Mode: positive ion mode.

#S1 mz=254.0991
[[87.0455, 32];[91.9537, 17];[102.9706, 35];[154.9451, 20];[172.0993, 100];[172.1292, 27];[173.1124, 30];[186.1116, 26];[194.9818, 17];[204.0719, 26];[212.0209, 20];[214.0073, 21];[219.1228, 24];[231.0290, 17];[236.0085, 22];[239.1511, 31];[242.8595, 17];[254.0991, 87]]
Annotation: Tentative composition C10H17NNaO5+. This scan alone may not settle the call. Some main peaks are unassigned, so the spectrum may be mixed. RT 2.5 min.

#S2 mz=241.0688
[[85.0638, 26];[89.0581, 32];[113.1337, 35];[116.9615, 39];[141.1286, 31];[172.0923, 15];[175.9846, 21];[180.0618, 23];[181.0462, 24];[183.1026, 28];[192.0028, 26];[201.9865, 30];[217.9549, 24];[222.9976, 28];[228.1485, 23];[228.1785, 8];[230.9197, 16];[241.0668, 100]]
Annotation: Tentative composition C9H14NaO6+. This scan alone may not settle the call. Some main peaks are unassigned, so the spectrum may be mixed. RT 2.9 min.

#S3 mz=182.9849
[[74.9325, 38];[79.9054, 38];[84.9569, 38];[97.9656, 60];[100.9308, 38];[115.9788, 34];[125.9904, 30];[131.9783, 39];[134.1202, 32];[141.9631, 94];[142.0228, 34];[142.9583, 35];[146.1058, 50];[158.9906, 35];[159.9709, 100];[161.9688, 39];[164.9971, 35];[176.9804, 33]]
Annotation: Likely inorganic or metal-containing ion. This scan alone may not settle the call. Confidence 0.78. RT 2.9 min.

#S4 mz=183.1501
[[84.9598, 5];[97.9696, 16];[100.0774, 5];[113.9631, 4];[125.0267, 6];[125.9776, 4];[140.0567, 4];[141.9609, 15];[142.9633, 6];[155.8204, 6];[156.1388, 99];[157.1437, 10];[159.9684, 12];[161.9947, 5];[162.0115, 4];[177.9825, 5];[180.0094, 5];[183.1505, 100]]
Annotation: Ion C10H19N2O+, likely [M+H]+ of C10H18N2O; structure open. This scan alone may not settle the call. Confidence 0.86. RT 3.4 min.
Annotated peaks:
100.0774 = C5H10NO+ (C5H9N lost)
156.1388 = C9H18NO+ (HCN lost)
183.1505 = precursor

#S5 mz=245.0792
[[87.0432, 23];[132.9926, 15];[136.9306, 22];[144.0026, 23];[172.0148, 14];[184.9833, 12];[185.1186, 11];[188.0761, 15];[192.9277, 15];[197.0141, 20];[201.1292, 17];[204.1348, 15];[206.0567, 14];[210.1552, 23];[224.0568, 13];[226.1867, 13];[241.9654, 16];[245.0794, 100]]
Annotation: Composition C12H14NaO4+; not identified further. Another ion of the same compound would help confirm this. Some main peaks are unassigned, so the spectrum may be mixed. RT 4.8 min.

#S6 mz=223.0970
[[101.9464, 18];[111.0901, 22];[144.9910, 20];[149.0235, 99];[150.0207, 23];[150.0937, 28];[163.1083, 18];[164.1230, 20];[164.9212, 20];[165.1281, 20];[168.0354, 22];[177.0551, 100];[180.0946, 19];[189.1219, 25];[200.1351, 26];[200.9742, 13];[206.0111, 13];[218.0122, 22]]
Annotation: Ion C12H15O4+, likely [M+H]+ of C12H14O4; structure open. Some main peaks are unassigned, so the spectrum may be mixed. RT 4.8 min.

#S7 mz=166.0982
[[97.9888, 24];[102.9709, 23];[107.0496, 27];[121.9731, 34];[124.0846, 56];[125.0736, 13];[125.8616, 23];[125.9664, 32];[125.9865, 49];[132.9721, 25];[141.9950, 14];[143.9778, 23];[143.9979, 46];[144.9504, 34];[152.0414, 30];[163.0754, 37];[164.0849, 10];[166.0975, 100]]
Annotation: Composition C8H12N3O+; not identified further. This scan alone may not settle the call. Some main peaks are unassigned, so the spectrum may be mixed. RT 5.6 min.

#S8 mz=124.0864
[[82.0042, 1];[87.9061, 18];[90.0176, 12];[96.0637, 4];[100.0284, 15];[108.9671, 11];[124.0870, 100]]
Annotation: Tentative composition C6H10N3+. This scan alone may not settle the call. RT 5.7 min.

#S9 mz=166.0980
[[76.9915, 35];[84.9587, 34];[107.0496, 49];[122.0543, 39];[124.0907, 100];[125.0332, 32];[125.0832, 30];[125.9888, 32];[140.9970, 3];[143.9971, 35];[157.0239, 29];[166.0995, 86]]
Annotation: Composition C8H12N3O+; not identified further. This scan alone may not settle the call. Some main peaks are unassigned, so the spectrum may be mixed. RT 5.7 min.

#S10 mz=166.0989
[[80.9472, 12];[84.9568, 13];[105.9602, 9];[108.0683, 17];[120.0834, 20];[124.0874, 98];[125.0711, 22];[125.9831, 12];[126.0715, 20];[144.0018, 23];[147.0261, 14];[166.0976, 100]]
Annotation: Tentative composition C8H12N3O+. This scan alone may not settle the call. Confidence 0.59. RT 5.8 min.
Structure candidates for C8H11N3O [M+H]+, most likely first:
N-(4,6-dimethylpyrimidin-2-yl)acetamide, CC(=O)Nc1nc(C)cc(C)n1, p=0.20
something else, p=0.80
Annotated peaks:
124.0874 = C6H10N3+ (C2H2O lost)
125.0711 = C6H9N2O+ (C2H3N lost)
166.0976 = precursor

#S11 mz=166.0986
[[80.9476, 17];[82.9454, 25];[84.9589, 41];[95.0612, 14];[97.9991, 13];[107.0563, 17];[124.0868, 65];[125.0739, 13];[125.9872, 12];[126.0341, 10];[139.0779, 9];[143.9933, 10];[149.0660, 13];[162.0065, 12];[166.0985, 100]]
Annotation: Tentative composition C8H12N3O+. This scan alone may not settle the call. RT 6.4 min.

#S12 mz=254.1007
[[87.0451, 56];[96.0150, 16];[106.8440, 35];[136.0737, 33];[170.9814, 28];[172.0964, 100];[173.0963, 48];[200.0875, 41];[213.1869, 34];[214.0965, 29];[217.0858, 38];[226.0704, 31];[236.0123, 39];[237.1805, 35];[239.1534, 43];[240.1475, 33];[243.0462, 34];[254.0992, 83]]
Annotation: Tentative composition C10H17NNaO5+. RT 6.5 min.

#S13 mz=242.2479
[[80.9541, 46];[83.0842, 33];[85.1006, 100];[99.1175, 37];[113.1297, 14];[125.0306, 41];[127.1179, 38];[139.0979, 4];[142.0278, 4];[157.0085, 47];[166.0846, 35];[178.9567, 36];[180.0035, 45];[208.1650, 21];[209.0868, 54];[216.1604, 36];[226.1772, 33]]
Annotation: Tentative composition C15H32NO+. Some main peaks are unassigned, so the spectrum may be mixed. RT 6.8 min.

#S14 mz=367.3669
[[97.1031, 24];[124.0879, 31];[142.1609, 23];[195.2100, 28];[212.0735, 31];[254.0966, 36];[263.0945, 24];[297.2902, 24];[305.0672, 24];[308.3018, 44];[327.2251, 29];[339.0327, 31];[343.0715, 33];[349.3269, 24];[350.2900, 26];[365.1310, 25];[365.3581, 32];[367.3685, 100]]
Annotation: Tentative composition C23H47N2O+. This scan alone may not settle the call. Some main peaks are unassigned, so the spectrum may be mixed. RT 6.9 min.

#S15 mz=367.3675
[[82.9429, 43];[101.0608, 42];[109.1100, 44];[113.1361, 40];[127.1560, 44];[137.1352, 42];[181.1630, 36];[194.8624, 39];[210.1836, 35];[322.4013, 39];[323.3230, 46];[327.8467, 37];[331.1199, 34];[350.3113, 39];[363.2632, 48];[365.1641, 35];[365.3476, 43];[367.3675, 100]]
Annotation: Tentative composition C23H47N2O+. This scan alone may not settle the call. Some main peaks are unassigned, so the spectrum may be mixed. RT 6.9 min.

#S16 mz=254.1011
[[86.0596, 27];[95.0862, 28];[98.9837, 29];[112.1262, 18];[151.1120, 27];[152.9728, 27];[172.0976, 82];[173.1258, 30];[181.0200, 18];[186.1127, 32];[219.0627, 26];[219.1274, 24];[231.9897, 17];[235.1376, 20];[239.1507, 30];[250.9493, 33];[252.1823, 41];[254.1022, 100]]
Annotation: Precursor loses H2O + NH3 to 219.0627. By mass alone: 95.0862 C7H11+, 86.0596 C4H8NO+. No formula scored well. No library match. RT 7.1 min.

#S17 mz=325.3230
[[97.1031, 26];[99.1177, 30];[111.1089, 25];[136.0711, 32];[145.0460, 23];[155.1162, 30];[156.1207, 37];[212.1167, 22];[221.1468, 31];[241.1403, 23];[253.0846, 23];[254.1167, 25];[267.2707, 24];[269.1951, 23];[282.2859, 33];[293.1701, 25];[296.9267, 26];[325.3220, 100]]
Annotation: By mass alone: 99.1177 C7H15+. No formula scored well. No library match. RT 7.1 min.

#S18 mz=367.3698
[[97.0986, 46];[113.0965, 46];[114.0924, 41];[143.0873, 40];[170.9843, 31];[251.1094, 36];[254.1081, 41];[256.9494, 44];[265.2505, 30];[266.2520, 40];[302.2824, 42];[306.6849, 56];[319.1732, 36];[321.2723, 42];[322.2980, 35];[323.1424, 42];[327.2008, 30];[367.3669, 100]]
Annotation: Tentative composition C23H47N2O+. This scan alone may not settle the call. Some main peaks are unassigned, so the spectrum may be mixed. RT 7.2 min.

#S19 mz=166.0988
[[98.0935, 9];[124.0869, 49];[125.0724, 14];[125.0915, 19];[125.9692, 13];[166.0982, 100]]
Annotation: Tentative composition C8H12N3O+. Confidence 0.51. RT 7.9 min.
Annotated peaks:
124.0869 = C6H10N3+ (C2H2O lost)
125.0724 = C6H9N2O+ (C2H3N lost)
166.0982 = precursor

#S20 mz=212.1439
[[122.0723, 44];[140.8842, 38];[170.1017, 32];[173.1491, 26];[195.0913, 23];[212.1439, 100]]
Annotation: Tentative composition C15H18N+. Some main peaks are unassigned, so the spectrum may be mixed. RT 8.1 min.

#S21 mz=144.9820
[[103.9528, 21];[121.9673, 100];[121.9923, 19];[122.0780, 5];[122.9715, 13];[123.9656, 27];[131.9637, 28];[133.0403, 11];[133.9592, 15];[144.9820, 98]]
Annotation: Likely inorganic or metal-containing ion. Confidence 0.80. RT 8.3 min.

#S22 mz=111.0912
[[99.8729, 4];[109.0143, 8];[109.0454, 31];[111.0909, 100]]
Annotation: Tentative composition C6H11N2+. RT 9.6 min.

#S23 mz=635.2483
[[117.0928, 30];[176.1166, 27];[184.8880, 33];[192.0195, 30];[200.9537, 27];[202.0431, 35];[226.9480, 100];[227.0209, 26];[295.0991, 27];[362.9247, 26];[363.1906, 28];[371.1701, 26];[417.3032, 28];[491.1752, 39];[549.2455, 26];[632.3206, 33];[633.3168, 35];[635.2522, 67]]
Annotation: Precursor loses C3H2O3 to 549.2455. By mass alone: 117.0928 C6H13O2+. No formula scored well. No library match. RT 9.8 min.

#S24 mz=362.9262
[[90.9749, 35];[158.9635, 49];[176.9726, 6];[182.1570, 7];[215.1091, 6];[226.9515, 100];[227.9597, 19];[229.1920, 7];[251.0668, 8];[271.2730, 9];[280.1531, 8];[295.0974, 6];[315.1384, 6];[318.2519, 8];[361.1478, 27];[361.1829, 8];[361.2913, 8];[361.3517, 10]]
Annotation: Likely inorganic or metal-containing ion. This scan alone may not settle the call. Confidence 0.78. RT 9.9 min.

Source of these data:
MS platform: maXis
Study design: Skin swabs from Hadza people and from chimpanzees, plus environmental items such as repellents, were profiled by untargeted LC-MS/MS. The design compares skin of different body sites and species against control blanks.
Method: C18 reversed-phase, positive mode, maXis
Run type: blank
Study: Skin of the Hadza - C18-LC-MS/MS Positive Polarity
Keywords: food, honey, plants, environment
